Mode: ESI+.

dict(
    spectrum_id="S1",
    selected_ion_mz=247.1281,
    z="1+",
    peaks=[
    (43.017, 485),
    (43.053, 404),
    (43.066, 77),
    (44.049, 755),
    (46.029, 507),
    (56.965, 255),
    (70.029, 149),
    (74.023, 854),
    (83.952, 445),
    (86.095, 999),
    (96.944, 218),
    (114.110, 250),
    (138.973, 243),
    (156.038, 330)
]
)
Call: Ion C10H19N2O5+, likely [M+H]+ of C10H18N2O5; structure open. This scan alone may not settle the call. (p = 0.93). Elutes at 2.6 min.
Peaks:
  m/z 43.053 C3H7+
  m/z 44.049 C2H6N+
  m/z 46.029 CH4NO+
  m/z 70.029 C3H4NO+
  m/z 74.023 C2H4NO2+
  m/z 86.095 C5H12N+
Possible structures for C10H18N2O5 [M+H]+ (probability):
  beta-Aspartylleucine, CC(C)CC(NC(=O)CC(N)C(=O)O)C(=O)O (0.32)
  something else (0.68)

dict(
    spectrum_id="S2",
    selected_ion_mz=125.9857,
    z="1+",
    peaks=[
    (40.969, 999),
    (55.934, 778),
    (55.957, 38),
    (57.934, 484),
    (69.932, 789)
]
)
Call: Likely inorganic or metal-containing ion. (p = 0.65). Elutes at 2.6 min.

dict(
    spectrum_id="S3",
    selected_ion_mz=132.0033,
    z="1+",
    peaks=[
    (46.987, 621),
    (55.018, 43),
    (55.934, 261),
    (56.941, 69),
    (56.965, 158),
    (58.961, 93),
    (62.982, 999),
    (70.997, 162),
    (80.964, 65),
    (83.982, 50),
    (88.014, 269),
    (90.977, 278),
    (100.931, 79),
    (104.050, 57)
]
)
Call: Likely inorganic or metal-containing ion. (p = 0.80). Elutes at 2.6 min.

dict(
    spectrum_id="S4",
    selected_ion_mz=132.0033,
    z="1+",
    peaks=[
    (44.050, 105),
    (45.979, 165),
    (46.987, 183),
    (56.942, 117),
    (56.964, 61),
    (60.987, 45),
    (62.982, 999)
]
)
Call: Likely inorganic or metal-containing ion. (p = 0.80). Elutes at 2.6 min.

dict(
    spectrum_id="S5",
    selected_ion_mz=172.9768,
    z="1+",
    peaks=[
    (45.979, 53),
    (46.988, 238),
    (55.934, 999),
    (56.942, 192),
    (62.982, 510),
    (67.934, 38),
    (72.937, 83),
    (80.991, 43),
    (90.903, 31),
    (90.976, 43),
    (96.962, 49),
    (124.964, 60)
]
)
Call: Likely inorganic or metal-containing ion. (p = 0.80). Elutes at 2.6 min.

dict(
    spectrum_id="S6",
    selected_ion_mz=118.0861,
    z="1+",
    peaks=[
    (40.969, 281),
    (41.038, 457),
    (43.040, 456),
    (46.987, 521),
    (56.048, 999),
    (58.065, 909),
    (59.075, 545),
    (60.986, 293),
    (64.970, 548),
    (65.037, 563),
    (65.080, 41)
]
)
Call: Composition C5H12NO2+; not identified further. Elutes at 2.6 min.

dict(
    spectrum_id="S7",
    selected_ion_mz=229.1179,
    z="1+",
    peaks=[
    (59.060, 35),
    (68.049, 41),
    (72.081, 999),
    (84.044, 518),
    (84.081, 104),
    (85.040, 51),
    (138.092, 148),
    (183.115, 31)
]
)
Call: Ion C10H17N2O4+, likely [M+H]+ of C10H16N2O4; structure open. Class: Carboxylic acids and derivatives. (p = 0.71). Elutes at 2.6 min.
Peaks:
  m/z 68.049 C4H6N+
  m/z 72.081 C4H10N+
  m/z 84.044 C4H6NO+
  m/z 84.081 C5H10N+
  m/z 85.040 C3H5N2O+
Possible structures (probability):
  H-glu-val-oh, CC(C)C(NC(=O)C(N)CCC(=O)O)C(=O)O as [M+H-H2O]+ (0.07)
  3-(3,6-dioxo-5-propan-2-ylpiperazin-2-yl)propanoic acid, CC(C)C1NC(=O)C(CCC(=O)O)NC1=O as [M+H]+ (0.05)
  Pyroglutamylvaline, CC(C)C(NC(=O)C1CCC(=O)N1)C(=O)O as [M+H]+ (0.04)
  something else (0.84)

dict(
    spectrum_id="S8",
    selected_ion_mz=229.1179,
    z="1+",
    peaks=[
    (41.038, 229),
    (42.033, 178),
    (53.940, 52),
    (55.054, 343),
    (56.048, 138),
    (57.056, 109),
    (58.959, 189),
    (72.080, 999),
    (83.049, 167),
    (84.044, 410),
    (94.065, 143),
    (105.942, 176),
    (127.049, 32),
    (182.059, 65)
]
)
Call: Ion formula probably C10H17N2O4+. Class: Carboxylic acids and derivatives. (p = 0.82). Elutes at 2.6 min.
Peaks:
  m/z 41.038 C3H5+
  m/z 42.033 C2H4N+
  m/z 55.054 C4H7+
  m/z 56.048 C3H6N+
  m/z 72.080 C4H10N+
  m/z 83.049 C5H7O+
  m/z 84.044 C4H6NO+
  m/z 94.065 C6H8N+
Possible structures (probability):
  gamma-glutamylvaline, CC(C)C(NC(=O)CCC(N)C(=O)O)C(=O)O as [M+H-H2O]+ (0.13)
  Pyroglutamylvaline, CC(C)C(NC(=O)C1CCC(=O)N1)C(=O)O as [M+H]+ (0.06)
  something else (0.81)

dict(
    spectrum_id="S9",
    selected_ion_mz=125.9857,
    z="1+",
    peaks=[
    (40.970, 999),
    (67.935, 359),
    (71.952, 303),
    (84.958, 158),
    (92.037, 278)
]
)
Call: Likely inorganic or metal-containing ion. (p = 0.80). Elutes at 2.6 min.

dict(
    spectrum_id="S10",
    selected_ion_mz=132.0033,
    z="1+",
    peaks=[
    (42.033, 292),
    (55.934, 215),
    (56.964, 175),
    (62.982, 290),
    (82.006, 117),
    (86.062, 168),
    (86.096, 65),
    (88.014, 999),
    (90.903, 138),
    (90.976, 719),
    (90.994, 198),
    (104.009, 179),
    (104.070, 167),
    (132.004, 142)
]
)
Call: Probably not a sample metabolite as such: salt cluster ion, C3H4NO2Na2+. This scan alone may not settle the call. (p = 0.95). Elutes at 2.6 min.

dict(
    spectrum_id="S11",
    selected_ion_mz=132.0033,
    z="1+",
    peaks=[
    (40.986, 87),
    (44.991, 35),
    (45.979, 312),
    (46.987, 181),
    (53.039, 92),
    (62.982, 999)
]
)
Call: Likely inorganic or metal-containing ion. (p = 0.80). Elutes at 2.6 min.

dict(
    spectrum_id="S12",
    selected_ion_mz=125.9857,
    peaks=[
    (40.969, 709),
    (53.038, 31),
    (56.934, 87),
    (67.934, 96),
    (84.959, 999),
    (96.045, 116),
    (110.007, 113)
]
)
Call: Likely inorganic or metal-containing ion. (p = 0.80). Elutes at 2.6 min.

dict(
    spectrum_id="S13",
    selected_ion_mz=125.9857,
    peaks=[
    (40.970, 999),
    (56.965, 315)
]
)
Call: Likely inorganic or metal-containing ion. This scan alone may not settle the call. (p = 0.78). Elutes at 2.7 min.

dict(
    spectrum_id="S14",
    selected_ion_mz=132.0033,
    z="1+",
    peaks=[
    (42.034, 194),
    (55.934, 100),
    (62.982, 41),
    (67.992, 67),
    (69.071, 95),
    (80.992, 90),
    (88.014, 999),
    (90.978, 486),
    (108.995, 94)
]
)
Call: Probably not a sample metabolite as such: salt cluster ion, C3H4NO2Na2+. This scan alone may not settle the call. (p = 0.95). Elutes at 2.7 min.

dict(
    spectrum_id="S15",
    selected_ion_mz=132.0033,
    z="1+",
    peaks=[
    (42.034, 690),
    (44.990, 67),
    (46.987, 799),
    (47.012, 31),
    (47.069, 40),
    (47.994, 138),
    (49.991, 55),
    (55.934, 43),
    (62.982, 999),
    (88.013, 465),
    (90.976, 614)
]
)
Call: Likely inorganic or metal-containing ion. (p = 0.80). Elutes at 2.7 min.

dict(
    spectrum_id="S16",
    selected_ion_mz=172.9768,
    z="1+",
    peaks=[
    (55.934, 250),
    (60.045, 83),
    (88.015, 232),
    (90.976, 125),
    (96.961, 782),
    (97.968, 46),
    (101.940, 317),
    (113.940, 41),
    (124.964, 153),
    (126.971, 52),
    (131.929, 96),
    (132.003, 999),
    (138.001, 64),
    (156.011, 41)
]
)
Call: Likely inorganic or metal-containing ion. (p = 0.80). Elutes at 2.7 min.

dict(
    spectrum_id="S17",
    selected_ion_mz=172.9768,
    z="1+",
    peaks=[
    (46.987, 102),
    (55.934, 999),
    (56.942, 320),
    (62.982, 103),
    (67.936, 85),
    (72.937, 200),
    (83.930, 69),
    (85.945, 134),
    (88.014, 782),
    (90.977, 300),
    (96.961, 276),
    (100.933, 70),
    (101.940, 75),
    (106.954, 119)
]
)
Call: Likely inorganic or metal-containing ion. (p = 0.80). Elutes at 2.7 min.

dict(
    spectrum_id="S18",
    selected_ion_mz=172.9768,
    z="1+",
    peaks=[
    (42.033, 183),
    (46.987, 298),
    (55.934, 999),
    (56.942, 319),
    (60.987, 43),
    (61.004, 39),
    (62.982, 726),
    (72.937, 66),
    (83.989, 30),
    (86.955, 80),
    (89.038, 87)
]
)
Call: Likely inorganic or metal-containing ion. (p = 0.80). Elutes at 2.7 min.

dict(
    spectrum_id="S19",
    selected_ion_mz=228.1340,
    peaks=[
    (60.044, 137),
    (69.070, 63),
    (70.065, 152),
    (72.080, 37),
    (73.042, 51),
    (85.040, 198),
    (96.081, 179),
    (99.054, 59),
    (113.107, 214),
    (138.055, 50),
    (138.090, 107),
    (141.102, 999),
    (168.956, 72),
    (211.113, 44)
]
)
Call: Ion C10H18N3O3+, likely [M+H]+ of C10H17N3O3; structure open. Class: Carboxylic acids and derivatives. (p = 0.90). Elutes at 2.7 min.
Peaks:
  m/z 60.044 C2H6NO+
  m/z 69.070 C5H9+
  m/z 70.065 C4H8N+
  m/z 85.040 C3H5N2O+
  m/z 96.081 C6H10N+
  m/z 113.107 C6H13N2+
  m/z 138.055 C7H8NO2+ (loss of C3H10N2O)
  m/z 141.102 C7H13N2O+ (loss of C3H5NO2)
Possible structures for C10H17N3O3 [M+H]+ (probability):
  Cordycedipeptide A, CCC(C)C1NC(=O)C(CC(N)=O)NC1=O (0.38)
  CC(C)CC1NC(=O)C(CC(N)=O)NC1=O (0.18)
  something else (0.44)

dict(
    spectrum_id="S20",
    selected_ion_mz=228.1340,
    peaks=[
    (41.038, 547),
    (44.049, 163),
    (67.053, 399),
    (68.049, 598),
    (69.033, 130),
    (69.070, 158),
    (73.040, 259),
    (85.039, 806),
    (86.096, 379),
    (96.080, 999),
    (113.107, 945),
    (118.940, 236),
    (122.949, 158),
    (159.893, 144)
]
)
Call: Ion C10H18N3O3+, likely [M+H]+ of C10H17N3O3; structure open. Class: Carboxylic acids and derivatives. This scan alone may not settle the call. (p = 0.90). Elutes at 2.7 min.
Peaks:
  m/z 41.038 C3H5+
  m/z 44.049 C2H6N+
  m/z 68.049 C4H6N+
  m/z 69.033 C4H5O+
  m/z 69.070 C5H9+
  m/z 73.040 C2H5N2O+
  m/z 85.039 C3H5N2O+
  m/z 86.096 C5H12N+
  m/z 96.080 C6H10N+
  m/z 113.107 C6H13N2+
Possible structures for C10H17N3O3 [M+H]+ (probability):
  Cordycedipeptide A, CCC(C)C1NC(=O)C(CC(N)=O)NC1=O (0.34)
  CC(C)CC1NC(=O)C(CC(N)=O)NC1=O (0.16)
  something else (0.50)

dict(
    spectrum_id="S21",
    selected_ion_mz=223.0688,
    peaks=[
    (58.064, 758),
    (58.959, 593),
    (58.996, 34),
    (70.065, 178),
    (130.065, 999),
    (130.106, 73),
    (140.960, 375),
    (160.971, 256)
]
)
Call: Low-mass fragments fit 70.065 C4H8N+, 58.064 C3H8N+. Elutes at 2.7 min.

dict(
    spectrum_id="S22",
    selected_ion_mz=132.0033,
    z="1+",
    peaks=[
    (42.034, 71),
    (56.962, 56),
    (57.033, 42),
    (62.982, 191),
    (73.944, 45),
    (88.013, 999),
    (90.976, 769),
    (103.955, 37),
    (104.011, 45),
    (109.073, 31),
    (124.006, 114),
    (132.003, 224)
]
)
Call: Probably not a sample metabolite as such: salt cluster ion, C3H4NO2Na2+. This scan alone may not settle the call. (p = 0.95). Elutes at 2.7 min.

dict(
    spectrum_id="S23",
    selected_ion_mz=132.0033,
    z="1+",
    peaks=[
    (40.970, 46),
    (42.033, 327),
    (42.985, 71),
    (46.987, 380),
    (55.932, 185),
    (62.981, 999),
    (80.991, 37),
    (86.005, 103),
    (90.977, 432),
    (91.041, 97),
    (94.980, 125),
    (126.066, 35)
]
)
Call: Likely inorganic or metal-containing ion. (p = 0.80). Elutes at 2.7 min.

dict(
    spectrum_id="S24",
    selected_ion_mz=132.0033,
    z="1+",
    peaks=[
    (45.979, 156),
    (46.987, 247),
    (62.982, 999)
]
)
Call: Likely inorganic or metal-containing ion. (p = 0.80). Elutes at 2.7 min.

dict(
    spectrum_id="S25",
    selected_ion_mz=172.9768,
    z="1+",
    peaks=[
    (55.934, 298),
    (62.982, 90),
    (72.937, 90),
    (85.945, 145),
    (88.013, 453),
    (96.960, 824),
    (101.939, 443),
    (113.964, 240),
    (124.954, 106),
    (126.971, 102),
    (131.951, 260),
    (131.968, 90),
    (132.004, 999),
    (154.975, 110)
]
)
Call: Likely inorganic or metal-containing ion. (p = 0.80). Elutes at 2.7 min.

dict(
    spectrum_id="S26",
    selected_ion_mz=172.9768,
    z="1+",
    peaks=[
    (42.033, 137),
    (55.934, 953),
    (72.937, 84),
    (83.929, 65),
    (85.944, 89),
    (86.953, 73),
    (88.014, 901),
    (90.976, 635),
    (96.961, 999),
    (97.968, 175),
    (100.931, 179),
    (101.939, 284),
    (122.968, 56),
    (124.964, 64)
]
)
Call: Likely inorganic or metal-containing ion. (p = 0.80). Elutes at 2.7 min.

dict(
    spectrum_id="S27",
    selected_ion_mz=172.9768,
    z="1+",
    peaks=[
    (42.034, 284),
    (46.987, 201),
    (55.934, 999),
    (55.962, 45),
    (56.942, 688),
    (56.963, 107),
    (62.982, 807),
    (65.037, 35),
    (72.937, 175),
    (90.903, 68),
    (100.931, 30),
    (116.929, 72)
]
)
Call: Likely inorganic or metal-containing ion. (p = 0.80). Elutes at 2.7 min.

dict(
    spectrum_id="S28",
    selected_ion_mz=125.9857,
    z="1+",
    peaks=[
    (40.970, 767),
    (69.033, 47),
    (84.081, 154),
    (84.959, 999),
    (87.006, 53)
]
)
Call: Likely inorganic or metal-containing ion. (p = 0.80). Elutes at 2.7 min.

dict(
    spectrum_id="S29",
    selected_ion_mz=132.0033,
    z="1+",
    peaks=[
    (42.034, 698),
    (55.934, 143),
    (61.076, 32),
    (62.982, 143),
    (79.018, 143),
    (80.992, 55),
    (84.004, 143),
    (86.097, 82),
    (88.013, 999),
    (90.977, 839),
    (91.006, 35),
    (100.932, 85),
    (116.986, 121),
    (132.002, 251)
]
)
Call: Probably not a sample metabolite as such: salt cluster ion, C3H4NO2Na2+. This scan alone may not settle the call. (p = 0.95). Elutes at 2.7 min.

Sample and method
Source: Aspergillus section Flavi
Instrument: Agilent Quadrupole Time-of-Flight LC/MS
Medium: Czapek yeast agar (CYA)
Time: 7 days
Extract: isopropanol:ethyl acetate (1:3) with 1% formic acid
Material: agar culture plugs
Study: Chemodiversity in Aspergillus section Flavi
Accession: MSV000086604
